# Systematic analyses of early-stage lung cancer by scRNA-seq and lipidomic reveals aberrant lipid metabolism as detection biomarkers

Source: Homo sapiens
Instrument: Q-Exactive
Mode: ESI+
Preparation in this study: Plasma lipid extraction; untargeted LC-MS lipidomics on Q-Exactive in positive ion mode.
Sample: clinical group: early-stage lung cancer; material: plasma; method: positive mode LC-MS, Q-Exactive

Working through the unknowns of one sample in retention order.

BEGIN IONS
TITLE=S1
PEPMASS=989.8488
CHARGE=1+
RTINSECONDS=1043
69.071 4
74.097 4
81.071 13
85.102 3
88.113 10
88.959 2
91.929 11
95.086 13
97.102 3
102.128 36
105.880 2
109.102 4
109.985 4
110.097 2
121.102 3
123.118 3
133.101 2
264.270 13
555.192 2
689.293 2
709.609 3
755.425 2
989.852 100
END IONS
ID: The ion is C63H114NaO6+.

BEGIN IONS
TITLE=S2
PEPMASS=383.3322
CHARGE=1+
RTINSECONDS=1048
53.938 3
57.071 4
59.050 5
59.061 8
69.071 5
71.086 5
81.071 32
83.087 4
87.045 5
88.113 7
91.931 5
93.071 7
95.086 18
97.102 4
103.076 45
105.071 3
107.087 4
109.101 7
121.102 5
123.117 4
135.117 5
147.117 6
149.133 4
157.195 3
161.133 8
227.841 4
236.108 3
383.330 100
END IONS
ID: The ion is C27H43O+. This scan alone may not settle the call.
Fragment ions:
- 383.330 C27H43O+ precursor
- 161.133 C12H17+
- 157.195 C11H25+
- 149.133 C11H17+
- 147.117 C11H15+
- 135.117 C10H15+
- 123.117 C9H15+
- 121.102 C9H13+
- 109.101 C8H13+
- 107.087 C8H11+
- 105.071 C8H9+
- 97.102 C7H13+
- 95.086 C7H11+
- 93.071 C7H9+
- 83.087 C6H11+
- 81.071 C6H9+
- 71.086 C5H11+
- 69.071 C5H9+
- 59.050 C3H7O+
- 57.071 C4H9+

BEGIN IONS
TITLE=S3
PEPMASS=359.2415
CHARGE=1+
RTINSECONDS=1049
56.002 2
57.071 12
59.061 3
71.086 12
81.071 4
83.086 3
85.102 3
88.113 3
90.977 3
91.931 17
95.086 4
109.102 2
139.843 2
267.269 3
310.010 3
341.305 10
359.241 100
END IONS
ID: The ion is C17H36NaO6+. Another ion of the same compound would help confirm this.

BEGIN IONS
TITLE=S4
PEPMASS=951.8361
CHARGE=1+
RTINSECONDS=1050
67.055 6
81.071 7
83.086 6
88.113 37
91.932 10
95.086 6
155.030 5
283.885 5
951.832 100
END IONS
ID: The ion is C60H112NaO6+. Another ion of the same compound would help confirm this.

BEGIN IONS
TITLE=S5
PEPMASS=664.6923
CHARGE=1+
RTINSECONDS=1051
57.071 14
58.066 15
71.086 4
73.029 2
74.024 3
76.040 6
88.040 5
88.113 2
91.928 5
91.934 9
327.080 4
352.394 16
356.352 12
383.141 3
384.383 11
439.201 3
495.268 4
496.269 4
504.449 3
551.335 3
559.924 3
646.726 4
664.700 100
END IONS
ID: Low-mass fragments fit 88.113 C5H14N+, 88.040 C3H6NO2+, 76.040 C2H6NO2+, 74.024 C2H4NO2+, 73.029 C3H5O2+, 71.086 C5H11+, 58.066 C3H8N+, 57.071 C4H9+. Tentative formulas, best first: C44H90NO2+, score 0.46.

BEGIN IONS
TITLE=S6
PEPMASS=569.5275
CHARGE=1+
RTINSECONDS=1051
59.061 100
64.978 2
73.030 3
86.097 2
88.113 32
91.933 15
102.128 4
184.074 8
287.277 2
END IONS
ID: Best ion formula, uncertain: C34H69N2O4+. Another ion of the same compound would help confirm this.
Fragment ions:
- 102.128 C6H16N+
- 88.113 C5H14N+
- 59.061 C2H7N2+

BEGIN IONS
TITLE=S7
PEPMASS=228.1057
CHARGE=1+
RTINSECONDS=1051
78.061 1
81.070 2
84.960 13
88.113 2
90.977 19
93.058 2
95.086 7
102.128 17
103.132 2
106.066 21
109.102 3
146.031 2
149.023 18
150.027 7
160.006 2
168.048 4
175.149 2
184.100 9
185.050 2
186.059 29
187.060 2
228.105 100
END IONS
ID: Best ion formula, uncertain: C11H18NO2S+. The call may need more than this one scan.

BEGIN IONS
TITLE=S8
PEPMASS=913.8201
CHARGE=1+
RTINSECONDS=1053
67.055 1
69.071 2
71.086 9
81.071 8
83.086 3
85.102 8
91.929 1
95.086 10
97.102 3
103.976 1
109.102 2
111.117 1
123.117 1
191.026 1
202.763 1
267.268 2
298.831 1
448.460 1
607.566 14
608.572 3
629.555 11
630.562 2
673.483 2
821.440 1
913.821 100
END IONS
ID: Best ion formula, uncertain: C57H110NaO6+.
Fragment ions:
- 913.821 C57H110NaO6+ precursor
- 629.555 C39H74NaO4+
- 267.268 C18H35O+
- 123.117 C9H15+
- 111.117 C8H15+
- 109.102 C8H13+
- 97.102 C7H13+
- 95.086 C7H11+
- 85.102 C6H13+
- 83.086 C6H11+
- 81.071 C6H9+
- 71.086 C5H11+
- 69.071 C5H9+
- 67.055 C5H7+

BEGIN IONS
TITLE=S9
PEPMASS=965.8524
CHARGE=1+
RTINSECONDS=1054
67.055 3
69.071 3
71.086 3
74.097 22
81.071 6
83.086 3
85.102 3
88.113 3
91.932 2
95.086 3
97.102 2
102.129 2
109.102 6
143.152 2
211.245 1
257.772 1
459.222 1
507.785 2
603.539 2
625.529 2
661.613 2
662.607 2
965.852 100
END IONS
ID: The ion is C61H114NaO6+. Class: Glycerolipids. Another ion of the same compound would help confirm this.
Fragment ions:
- 965.852 C61H114NaO6+ precursor
- 109.102 C8H13+
- 97.102 C7H13+
- 95.086 C7H11+
- 85.102 C6H13+
- 83.086 C6H11+
- 81.071 C6H9+
- 71.086 C5H11+
- 69.071 C5H9+
- 67.055 C5H7+

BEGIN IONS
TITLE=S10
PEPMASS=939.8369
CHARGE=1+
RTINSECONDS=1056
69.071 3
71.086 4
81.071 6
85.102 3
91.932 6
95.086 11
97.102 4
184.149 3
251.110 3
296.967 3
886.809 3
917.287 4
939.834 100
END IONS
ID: Tentatively the lipid HexCer 50:2;O2 (C56H107NO8, [M+NH4]+). This scan alone may not settle the call.
Fragment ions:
- 939.834 C56H111N2O8+ precursor
- 886.809 C53H108NO8+ (C3H3N lost)
- 251.110 C17H15O2+
- 97.102 C7H13+
- 95.086 C7H11+
- 85.102 C6H13+
- 81.071 C6H9+
- 71.086 C5H11+
- 69.071 C5H9+

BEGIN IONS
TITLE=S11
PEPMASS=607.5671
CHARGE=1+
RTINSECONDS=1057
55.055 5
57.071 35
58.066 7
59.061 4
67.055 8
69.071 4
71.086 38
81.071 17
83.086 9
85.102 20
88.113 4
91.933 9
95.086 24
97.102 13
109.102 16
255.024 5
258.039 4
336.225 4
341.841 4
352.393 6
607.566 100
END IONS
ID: C39H75O4+; most likely C39H76O5 as [M+H-H2O]+. No structure assigned.
Fragment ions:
- 607.566 C39H75O4+ precursor
- 109.102 C8H13+
- 97.102 C7H13+
- 95.086 C7H11+
- 85.102 C6H13+
- 83.086 C6H11+
- 81.071 C6H9+
- 71.086 C5H11+
- 69.071 C5H9+
- 67.055 C5H7+
- 57.071 C4H9+
- 55.055 C4H7+

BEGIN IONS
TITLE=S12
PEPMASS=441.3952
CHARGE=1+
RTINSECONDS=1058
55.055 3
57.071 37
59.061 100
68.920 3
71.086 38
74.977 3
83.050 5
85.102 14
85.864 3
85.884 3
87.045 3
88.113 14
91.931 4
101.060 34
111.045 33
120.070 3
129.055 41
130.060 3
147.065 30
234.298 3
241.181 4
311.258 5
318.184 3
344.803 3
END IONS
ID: C27H53O4+; most likely C27H52O4 as [M+H]+. No structure assigned. Class: Fatty Acyls.
Fragment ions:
- 311.258 C19H35O3+ (C8H18O lost)
- 241.181 C14H25O3+
- 147.065 C6H11O4+
- 129.055 C6H9O3+
- 111.045 C6H7O2+
- 101.060 C5H9O2+
- 85.102 C6H13+
- 83.050 C5H7O+
- 71.086 C5H11+
- 57.071 C4H9+
Chance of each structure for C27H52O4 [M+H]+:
- 0.14 CCCCCCCCCCCCCOC(=O)CCCCC(=O)OCCCCCCCC (in silico)
- 0.86 not listed

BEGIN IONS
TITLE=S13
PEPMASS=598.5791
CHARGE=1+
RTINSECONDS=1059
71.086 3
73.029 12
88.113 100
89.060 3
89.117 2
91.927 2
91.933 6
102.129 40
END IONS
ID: Best ion formula, uncertain: C37H76NO4+.
Fragment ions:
- 73.029 C3H5O2+

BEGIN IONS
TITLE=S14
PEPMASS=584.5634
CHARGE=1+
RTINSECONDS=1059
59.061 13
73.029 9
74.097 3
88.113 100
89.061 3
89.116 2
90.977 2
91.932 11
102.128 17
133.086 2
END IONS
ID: Low-mass fragments fit 102.128 C6H16N+, 88.113 C5H14N+, 73.029 C3H5O2+. Tentative formulas, best first: C36H74NO4+, score 0.75.

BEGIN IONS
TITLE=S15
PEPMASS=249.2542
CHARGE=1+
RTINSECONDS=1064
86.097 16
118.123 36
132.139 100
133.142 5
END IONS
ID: Low-mass fragments fit 132.139 C7H18NO+, 118.123 C6H16NO+.

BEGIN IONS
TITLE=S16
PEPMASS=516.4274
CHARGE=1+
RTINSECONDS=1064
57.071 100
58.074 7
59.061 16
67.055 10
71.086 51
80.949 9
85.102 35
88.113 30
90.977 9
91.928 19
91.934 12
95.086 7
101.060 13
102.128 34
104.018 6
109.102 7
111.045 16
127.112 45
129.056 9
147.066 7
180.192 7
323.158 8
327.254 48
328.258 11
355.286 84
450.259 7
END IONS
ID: Tentative formulas, best first: C29H58NO6+, score 0.69. Assuming C29H58NO6+: assigned ions: 355.286 C21H39O4+, 327.254 C19H35O4+, 147.066 C6H11O4+, 129.056 C6H9O3+, 127.112 C8H15O+, 111.045 C6H7O2+, 109.102 C8H13+, 101.060 C5H9O2+, 95.086 C7H11+, 85.102 C6H13+, 71.086 C5H11+, 67.055 C5H7+, 57.071 C4H9+.
